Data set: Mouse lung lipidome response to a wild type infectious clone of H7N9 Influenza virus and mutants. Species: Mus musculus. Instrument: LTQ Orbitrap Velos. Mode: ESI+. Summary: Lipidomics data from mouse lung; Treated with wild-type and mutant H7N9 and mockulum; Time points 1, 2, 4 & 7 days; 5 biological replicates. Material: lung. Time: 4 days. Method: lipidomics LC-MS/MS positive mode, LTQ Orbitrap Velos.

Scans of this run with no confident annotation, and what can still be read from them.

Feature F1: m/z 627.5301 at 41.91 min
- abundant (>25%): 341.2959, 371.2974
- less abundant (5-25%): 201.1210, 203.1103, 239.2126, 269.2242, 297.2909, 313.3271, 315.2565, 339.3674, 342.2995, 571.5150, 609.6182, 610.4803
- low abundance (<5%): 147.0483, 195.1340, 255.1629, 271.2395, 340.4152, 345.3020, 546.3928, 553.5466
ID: Ion formula probably C41H71O4+. Some main peaks are unassigned, so the spectrum may be mixed.

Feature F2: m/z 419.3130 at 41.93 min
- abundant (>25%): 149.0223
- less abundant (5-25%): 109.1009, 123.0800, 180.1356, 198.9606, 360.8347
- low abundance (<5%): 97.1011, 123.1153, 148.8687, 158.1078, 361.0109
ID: Ion C26H43O4+, likely [M+H]+ of C26H42O4; structure open. (p = 0.85).
Candidates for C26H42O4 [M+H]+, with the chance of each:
- Diisononyl phthalate, CC(C)CCCCCCOC(=O)c1ccccc1C(=O)OCCCCCCC(C)C, p=0.30
- 2-(16-methylheptadecoxycarbonyl)benzoic acid, CC(C)CCCCCCCCCCCCCCCOC(=O)c1ccccc1C(=O)O, p=0.05
- Octyl decyl phthalate, CCCCCCCCCCOC(=O)c1ccccc1C(=O)OCCCCCCCC, p=0.03
- none of these, p=0.62
Fragment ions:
- 97.1011: C7H13+
- 109.1009: C8H13+
- 123.0800: C8H11O+
- 149.0223: C8H5O3+

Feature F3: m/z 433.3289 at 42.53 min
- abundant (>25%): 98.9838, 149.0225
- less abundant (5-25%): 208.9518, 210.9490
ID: Ion formula probably C27H45O4+. Some main peaks are unassigned, so the spectrum may be mixed.

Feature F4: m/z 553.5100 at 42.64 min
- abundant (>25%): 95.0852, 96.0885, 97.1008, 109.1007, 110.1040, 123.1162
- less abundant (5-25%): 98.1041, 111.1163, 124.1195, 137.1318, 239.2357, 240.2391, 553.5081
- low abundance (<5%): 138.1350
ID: By mass alone: 137.1318 C10H17+, 123.1162 C9H15+, 111.1163 C8H15+, 109.1007 C8H13+, 97.1008 C7H13+, 95.0852 C7H11+. No formula scored well. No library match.

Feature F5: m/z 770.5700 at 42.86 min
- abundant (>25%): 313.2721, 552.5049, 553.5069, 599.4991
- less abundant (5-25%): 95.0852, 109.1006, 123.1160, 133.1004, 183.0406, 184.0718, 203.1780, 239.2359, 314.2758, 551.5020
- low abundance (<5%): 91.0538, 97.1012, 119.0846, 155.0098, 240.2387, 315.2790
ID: By mass alone: 133.1004 C10H13+, 123.1160 C9H15+, 109.1006 C8H13+, 95.0852 C7H11+. No formula scored well. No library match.

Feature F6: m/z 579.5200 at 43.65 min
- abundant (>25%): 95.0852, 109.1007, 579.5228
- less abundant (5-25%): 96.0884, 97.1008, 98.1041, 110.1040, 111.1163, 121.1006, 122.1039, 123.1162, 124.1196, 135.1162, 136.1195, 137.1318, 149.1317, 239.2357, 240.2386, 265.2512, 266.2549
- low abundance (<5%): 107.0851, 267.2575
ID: By mass alone: 149.1317 C11H17+, 137.1318 C10H17+, 135.1162 C10H15+, 123.1162 C9H15+, 121.1006 C9H13+, 111.1163 C8H15+, 109.1007 C8H13+, 107.0851 C8H11+, 97.1008 C7H13+, 95.0852 C7H11+. No formula scored well. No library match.

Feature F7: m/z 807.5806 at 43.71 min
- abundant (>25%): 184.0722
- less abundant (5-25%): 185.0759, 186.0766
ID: Probably PC 34:2;O2, C42H80NO10P, as [M+NH4]+. (p = 0.80).
Fragment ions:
- 184.0722: C5H15NO4P+

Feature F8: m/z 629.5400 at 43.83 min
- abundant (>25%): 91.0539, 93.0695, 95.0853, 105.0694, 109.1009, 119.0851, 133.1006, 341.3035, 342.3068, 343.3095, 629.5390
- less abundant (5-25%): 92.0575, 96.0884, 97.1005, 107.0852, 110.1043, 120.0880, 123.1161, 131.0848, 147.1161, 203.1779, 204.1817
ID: By mass alone: 147.1161 C11H15+, 133.1006 C10H13+, 131.0848 C10H11+, 123.1161 C9H15+, 119.0851 C9H11+, 109.1009 C8H13+, 107.0852 C8H11+, 105.0694 C8H9+, 97.1005 C7H13+, 95.0853 C7H11+, 93.0695 C7H9+, 91.0539 C7H7+. Commonly read as 91.0539 (benzyl or tropylium), though other structures fit. No formula scored well. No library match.

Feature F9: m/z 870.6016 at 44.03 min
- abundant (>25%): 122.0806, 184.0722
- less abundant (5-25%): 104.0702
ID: By mass alone: 122.0806 C4H12NO3+, 104.0702 C4H10NO2+. No formula scored well. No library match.

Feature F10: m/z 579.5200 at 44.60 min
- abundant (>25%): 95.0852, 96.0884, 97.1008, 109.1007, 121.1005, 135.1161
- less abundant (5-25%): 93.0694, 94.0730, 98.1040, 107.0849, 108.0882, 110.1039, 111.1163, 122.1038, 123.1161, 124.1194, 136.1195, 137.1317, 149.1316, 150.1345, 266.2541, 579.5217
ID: By mass alone: 149.1316 C11H17+, 137.1317 C10H17+, 135.1161 C10H15+, 123.1161 C9H15+, 121.1005 C9H13+, 111.1163 C8H15+, 109.1007 C8H13+, 107.0849 C8H11+, 97.1008 C7H13+, 95.0852 C7H11+, 93.0694 C7H9+. No formula scored well. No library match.

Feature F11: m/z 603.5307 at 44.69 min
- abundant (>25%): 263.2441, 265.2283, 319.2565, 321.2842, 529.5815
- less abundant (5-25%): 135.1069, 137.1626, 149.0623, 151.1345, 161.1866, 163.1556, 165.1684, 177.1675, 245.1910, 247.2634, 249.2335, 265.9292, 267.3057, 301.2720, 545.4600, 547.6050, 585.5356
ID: Ion formula probably C39H71O4+. A better scan would help confirm this. Some main peaks are unassigned, so the spectrum may be mixed.

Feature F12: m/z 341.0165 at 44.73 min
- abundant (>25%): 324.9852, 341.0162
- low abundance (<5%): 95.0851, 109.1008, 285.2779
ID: Formula candidates: C10H15O9P2+ 0.55; C12H15KO7P+ 0.19. The first would be C10H14O9P2 as [M+H]+. If C10H15O9P2+: fragment formulas: 324.9852 C9H11O9P2+, 109.1008 C8H13+, 95.0851 C7H11+. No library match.

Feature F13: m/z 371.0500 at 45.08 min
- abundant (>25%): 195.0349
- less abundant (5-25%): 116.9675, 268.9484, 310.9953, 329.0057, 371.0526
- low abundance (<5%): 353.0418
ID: Formula candidates: C15H16FN2O4S2+ 0.36. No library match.

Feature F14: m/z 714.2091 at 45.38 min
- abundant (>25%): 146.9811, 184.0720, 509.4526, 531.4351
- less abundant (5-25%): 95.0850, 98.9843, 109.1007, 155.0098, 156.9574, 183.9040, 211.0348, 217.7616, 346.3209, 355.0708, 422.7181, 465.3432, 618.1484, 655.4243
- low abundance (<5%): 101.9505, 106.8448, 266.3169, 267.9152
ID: By mass alone: 109.1007 C8H13+, 95.0850 C7H11+. No formula scored well. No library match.

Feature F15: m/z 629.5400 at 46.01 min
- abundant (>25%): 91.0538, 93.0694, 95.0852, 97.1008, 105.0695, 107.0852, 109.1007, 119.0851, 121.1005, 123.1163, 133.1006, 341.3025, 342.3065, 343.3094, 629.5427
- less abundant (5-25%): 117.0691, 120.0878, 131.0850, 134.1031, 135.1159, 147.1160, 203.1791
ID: By mass alone: 147.1160 C11H15+, 135.1159 C10H15+, 133.1006 C10H13+, 131.0850 C10H11+, 123.1163 C9H15+, 121.1005 C9H13+, 119.0851 C9H11+, 117.0691 C9H9+, 109.1007 C8H13+, 107.0852 C8H11+, 105.0695 C8H9+, 97.1008 C7H13+, 95.0852 C7H11+, 93.0694 C7H9+, 91.0538 C7H7+. Commonly read as 91.0538 (benzyl or tropylium), though other structures fit. No formula scored well. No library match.

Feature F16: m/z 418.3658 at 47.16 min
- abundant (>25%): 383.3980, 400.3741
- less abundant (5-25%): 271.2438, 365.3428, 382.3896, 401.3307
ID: The ion is C27H48NO2+. A better scan would help confirm this. Some main peaks are unassigned, so the spectrum may be mixed.

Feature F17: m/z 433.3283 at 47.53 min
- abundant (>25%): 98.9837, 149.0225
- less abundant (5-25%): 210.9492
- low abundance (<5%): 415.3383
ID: Ion formula probably C27H45O4+. Some main peaks are unassigned, so the spectrum may be mixed.

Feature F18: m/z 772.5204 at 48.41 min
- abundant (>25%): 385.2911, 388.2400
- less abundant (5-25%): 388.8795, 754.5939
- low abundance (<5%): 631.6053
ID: The ion is C45H75NO7P+. A better scan would help confirm this.

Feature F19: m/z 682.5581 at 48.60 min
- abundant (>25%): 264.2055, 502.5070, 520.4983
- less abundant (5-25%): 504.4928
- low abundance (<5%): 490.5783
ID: Likely inorganic or metal-containing ion. A better scan would help confirm this. (p = 0.78)

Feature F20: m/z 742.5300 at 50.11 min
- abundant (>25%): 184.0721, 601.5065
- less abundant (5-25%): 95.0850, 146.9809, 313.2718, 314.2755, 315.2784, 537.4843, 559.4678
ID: Ion formula probably C39H78NNaO8P+. This spectrum alone may not be enough to confirm it. (p = 0.66).
Fragment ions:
- 95.0850: C7H11+
- 146.9809: C2H5NaO4P+
- 313.2718: C19H37O3+

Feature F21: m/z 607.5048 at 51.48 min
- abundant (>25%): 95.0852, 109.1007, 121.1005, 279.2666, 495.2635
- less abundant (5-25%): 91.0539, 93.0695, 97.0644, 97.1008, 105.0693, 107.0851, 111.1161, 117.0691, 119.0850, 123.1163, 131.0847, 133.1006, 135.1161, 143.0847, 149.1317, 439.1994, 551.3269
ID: By mass alone: 149.1317 C11H17+, 143.0847 C11H11+, 135.1161 C10H15+, 133.1006 C10H13+, 131.0847 C10H11+, 123.1163 C9H15+, 121.1005 C9H13+, 119.0850 C9H11+, 117.0691 C9H9+, 111.1161 C8H15+, 109.1007 C8H13+, 107.0851 C8H11+, 105.0693 C8H9+, 97.1008 C7H13+, 97.0644 C6H9O+, 95.0852 C7H11+, 93.0695 C7H9+, 91.0539 C7H7+. Commonly read as 91.0539 (benzyl or tropylium), though other structures fit. No formula scored well. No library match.

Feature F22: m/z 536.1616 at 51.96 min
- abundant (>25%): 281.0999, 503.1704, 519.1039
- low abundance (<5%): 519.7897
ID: Likely siloxane background ion. A better scan would help confirm this. (p = 0.93)
